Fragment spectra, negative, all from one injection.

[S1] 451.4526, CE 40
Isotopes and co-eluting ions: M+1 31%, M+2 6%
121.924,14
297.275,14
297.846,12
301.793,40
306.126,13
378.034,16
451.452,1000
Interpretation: Ion formula probably C30H59O2-. This scan alone may not settle the call. It comes off at 476 s.

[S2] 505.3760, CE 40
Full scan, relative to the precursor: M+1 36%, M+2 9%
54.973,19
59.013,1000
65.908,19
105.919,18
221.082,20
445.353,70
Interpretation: Ion formula probably C27H53O8-. This scan alone may not settle the call. It comes off at 476 s.

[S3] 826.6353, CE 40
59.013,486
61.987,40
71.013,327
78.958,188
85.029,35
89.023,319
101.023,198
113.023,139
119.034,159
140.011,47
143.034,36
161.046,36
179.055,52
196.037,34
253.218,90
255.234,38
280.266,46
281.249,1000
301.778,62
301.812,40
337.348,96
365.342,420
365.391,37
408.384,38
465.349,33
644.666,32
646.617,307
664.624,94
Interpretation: A weak lead: PE 42:2, C47H90NO8P, [M-H]-. The spectrum may be mixed. It comes off at 476 s.
Assigned peaks: 89.023: C3H5O3- | 101.023: C4H5O3- | 113.023: C5H5O3- | 140.011: C2H7NO4P- | 253.218: C16H29O2- | 281.249: C18H33O2- | 365.342: C24H45O2- | 664.624: C42H82NO4-

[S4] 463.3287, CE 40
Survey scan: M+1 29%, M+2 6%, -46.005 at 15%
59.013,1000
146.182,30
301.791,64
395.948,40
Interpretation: Ion formula probably C24H47O8-. It comes off at 476 s.

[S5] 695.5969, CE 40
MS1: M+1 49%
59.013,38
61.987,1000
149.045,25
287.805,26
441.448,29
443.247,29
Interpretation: Reads as inorganic or metal-containing ion. It comes off at 477 s.

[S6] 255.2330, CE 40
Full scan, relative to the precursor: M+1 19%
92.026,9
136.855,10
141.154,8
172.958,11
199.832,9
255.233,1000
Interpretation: Ion formula probably C16H31O2-. This scan alone may not settle the call. It comes off at 477 s.

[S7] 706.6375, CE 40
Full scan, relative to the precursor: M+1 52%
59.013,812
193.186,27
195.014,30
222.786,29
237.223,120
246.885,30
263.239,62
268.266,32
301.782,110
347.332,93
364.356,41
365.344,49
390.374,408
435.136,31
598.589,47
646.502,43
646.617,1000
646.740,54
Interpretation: The ion is C44H84NO5-. It comes off at 477 s.

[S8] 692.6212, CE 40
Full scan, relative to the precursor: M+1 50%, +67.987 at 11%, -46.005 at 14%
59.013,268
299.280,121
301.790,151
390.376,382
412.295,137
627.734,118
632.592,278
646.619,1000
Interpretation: The ion is C43H82NO5-. This scan alone may not settle the call. It comes off at 477 s.

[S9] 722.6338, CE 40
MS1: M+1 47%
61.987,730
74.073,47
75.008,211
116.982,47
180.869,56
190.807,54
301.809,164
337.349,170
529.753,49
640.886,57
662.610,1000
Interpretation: Ion formula probably C44H84NO6-. This scan alone may not settle the call. It comes off at 478 s.

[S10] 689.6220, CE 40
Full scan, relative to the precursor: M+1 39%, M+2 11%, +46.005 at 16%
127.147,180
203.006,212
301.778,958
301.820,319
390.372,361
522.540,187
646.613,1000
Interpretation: Reads as inorganic or metal-containing ion. It comes off at 478 s.

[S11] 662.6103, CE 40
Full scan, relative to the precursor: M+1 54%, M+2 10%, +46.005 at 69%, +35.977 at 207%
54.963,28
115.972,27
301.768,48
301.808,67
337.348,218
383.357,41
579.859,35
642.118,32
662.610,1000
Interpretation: Ion formula probably C42H80NO4-. This scan alone may not settle the call. It comes off at 479 s.

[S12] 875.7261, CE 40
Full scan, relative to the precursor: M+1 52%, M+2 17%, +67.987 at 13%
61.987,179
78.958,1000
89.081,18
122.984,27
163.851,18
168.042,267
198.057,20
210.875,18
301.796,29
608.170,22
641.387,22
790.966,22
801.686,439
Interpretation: Ion formula probably C49H100N2O8P-. It comes off at 479 s.

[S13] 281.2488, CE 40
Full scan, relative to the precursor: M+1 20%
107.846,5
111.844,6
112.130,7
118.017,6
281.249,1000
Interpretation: Ion formula probably C18H33O2-. Possibly formed in the source. It comes off at 479 s.

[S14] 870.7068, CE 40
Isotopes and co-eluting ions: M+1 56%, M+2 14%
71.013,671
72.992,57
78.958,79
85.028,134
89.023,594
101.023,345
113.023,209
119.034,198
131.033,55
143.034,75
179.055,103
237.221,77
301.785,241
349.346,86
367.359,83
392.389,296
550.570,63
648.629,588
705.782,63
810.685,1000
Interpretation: The ion is C50H96NO10-. It comes off at 479 s.

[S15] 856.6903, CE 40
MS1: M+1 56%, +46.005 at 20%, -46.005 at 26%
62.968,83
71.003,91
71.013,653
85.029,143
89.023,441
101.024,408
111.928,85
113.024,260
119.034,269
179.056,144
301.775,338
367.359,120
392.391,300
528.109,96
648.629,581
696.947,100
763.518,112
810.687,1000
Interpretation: The ion is C49H94NO10-. It comes off at 479 s.

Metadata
Sample origin: Homo sapiens
Mass spectrometer: Thermo Q Exactive HF hybrid Orbitrap
This injection: treatment: mock infection (DMEM only); strain: A549; time: 4 days; material: A549 cells
Project: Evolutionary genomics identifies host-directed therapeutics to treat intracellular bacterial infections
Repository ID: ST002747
